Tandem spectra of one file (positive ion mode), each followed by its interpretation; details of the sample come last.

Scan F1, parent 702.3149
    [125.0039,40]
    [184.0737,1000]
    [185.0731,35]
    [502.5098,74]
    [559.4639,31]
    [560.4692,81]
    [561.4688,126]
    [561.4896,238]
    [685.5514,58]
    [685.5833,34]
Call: Ranked ion formulas (unconfirmed): C39H45FN3O8+ 0.80. The first would be C39H44FN3O8 as [M+H]+. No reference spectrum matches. Eluted at 348 s.

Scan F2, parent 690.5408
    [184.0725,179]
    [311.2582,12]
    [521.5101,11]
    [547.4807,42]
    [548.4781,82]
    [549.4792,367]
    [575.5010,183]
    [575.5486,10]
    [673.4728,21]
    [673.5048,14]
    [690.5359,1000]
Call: Ranked ion formulas (unconfirmed): C38H77NO7P+ 0.66. The first would be C38H76NO7P as [M+H]+. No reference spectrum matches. Eluted at 353 s.

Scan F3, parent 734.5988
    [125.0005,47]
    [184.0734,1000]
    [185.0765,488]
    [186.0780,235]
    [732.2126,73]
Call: Tentatively the lipid PC O-33:0 (C41H84NO7P, [M+H]+). A better scan would help confirm this. (p = 0.61). Eluted at 369 s.

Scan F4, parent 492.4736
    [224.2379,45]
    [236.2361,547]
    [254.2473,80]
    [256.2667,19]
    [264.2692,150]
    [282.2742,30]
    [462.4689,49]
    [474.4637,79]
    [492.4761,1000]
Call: Neutral losses: H2O to 474.4637. Tentatively the lipid Cer 32:1;O2 (C32H63NO3, [M+H-H2O]+). (p = 0.60). Eluted at 373 s.

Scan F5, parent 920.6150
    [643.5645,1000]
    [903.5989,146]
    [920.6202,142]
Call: Probably PI 39:3, C48H87O13P, as [M+NH4]+. (p = 0.75). Eluted at 395 s.

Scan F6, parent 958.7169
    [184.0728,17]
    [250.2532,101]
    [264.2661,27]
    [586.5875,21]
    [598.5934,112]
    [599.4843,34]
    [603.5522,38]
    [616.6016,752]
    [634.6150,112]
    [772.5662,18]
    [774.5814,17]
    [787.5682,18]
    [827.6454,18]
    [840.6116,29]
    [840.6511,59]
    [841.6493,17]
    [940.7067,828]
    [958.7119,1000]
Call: Neutral losses: H2O to 940.7067, C12H20O10 to 634.6150. Main product ions: 940.7067 C53H98NO12+, 616.6016 C41H78NO2+, 598.5934 C41H76NO+. Tentatively the lipid Hex2Cer 41:2;O2 (C53H99NO13, [M+H]+). (p = 0.62). Eluted at 446 s.

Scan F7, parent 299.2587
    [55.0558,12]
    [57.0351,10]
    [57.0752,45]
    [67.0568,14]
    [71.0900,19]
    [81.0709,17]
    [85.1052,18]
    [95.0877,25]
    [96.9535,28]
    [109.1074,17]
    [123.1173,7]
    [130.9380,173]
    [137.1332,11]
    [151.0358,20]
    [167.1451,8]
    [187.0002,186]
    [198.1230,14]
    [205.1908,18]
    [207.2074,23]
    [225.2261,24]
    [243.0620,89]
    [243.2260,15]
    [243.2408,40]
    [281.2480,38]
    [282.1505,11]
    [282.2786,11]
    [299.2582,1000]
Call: Neutral losses: H2O to 281.2480. By mass alone: 137.1332 C10H17+, 81.0709 C6H9+. No formula scored well. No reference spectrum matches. Eluted at 454 s.

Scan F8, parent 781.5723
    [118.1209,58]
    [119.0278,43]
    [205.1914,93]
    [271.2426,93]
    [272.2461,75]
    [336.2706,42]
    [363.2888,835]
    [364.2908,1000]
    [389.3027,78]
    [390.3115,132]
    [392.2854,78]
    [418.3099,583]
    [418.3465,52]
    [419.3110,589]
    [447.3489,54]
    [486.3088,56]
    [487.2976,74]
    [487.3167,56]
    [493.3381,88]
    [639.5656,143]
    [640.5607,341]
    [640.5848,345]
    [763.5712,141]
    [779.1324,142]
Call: Peaks explained: 363.2888 C23H39O3+, 271.2426 C20H31+. Probably PA 42:4, C45H81O8P, as [M+H]+. (p = 0.71). Eluted at 458 s.

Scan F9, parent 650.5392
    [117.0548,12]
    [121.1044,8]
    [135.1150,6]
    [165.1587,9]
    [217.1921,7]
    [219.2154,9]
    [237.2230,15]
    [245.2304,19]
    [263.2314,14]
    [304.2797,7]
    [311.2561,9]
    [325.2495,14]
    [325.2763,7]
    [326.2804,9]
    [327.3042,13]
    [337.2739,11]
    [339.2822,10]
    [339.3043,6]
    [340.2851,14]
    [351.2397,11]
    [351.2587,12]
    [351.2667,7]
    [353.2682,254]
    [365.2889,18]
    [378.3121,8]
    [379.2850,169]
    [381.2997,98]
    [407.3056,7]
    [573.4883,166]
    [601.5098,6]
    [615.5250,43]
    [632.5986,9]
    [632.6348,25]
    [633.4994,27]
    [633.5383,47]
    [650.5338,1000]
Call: Assigned ions: 379.2850 C23H39O4+, 353.2682 C21H37O4+. Best ion formula, uncertain: C39H72NO6+. Eluted at 459 s.

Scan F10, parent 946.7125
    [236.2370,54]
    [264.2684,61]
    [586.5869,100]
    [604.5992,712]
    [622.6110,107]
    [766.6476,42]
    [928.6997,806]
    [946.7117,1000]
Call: Neutral losses: H2O to 928.6997, C12H20O10 to 622.6110. Main product ions: 622.6110 C40H80NO3+, 604.5992 C40H78NO2+, 264.2684 C18H34N+. Composition C52H100NO13+; not identified further. Eluted at 461 s.

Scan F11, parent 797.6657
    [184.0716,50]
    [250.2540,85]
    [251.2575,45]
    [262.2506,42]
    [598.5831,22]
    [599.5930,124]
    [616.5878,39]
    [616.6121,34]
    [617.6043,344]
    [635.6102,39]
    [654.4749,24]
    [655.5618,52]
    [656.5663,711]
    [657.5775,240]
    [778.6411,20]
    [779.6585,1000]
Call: Neutral losses: H2O to 779.6585, C6H12O6 to 617.6043. Probably HexCer 41:2;O2, C47H89NO8, as [M+H]+. The selected precursor is its M+1 isotope peak. (p = 0.89). Eluted at 463 s.

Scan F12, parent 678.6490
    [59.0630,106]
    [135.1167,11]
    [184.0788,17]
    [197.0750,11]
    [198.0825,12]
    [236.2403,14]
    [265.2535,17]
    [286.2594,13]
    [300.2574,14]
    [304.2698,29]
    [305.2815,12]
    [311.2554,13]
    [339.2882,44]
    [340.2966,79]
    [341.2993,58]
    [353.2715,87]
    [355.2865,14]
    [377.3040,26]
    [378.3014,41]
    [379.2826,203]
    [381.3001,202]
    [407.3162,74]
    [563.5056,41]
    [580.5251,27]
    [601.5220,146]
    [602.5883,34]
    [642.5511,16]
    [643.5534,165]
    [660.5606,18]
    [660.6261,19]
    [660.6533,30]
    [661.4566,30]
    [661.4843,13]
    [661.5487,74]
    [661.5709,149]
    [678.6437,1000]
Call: By mass alone: 135.1167 C10H15+. No formula scored well. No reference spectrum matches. Eluted at 483 s.

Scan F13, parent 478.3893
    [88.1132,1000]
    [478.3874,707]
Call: By mass alone: 88.1132 C5H14N+. Ranked ion formulas (unconfirmed): C29H52NO4+ 0.52. The first would be C29H51NO4 as [M+H]+. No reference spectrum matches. Eluted at 503 s.

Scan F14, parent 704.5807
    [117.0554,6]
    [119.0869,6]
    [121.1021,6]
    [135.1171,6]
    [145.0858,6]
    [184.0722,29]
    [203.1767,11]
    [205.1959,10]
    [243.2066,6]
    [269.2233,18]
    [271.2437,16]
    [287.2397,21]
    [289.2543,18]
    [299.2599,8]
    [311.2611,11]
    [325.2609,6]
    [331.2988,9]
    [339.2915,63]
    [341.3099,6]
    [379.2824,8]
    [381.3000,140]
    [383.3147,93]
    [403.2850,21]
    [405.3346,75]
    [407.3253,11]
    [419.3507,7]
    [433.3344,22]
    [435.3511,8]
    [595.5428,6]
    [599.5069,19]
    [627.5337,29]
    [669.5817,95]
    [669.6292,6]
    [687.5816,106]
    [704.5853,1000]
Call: Fragment formulas: 383.3147 C23H43O4+, 381.3000 C23H41O4+. Best ion formula, uncertain: C43H78NO6+. (p = 0.56). Eluted at 507 s.

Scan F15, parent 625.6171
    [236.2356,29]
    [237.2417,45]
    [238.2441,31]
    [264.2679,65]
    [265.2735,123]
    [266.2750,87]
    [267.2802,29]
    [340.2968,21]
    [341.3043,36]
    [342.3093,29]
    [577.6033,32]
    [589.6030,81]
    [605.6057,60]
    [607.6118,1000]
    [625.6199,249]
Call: Peaks explained: 607.6118 C39H79N2O2+, 589.6030 C39H77N2O+, 264.2679 C18H34N+. Tentatively the lipid Cer 39:1;O2 (C39H77NO3, [M+NH4]+). (p = 0.58). Eluted at 508 s.

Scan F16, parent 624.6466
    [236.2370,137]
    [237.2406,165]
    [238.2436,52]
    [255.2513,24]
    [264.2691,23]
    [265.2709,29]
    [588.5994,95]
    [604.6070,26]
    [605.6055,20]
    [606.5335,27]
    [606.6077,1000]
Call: Ranked ion formulas (unconfirmed): C44H82N+ 0.26. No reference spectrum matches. Eluted at 511 s.

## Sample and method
Source: Homo sapiens
Study design: Lipidomics of HuH-7_Lok liver cell lines with stable overexpression or shRNA knockdown of NAFLD-associated genes such as PNPLA3, GCKR, PPP1R3B and TM6SF2. All cells were loaded with oleate-BSA before collection. The design compares modified lines with vector or non-targeting controls.
Material: HuH-7_Lok liver cell line cells
Strain: HuH-7_Lok
Treatment: BSA-oleate
Medium: delipidated serum DMEM
Genotype: non-targeting shRNA control
Dose: 200 µM oleate for 24 h
Project: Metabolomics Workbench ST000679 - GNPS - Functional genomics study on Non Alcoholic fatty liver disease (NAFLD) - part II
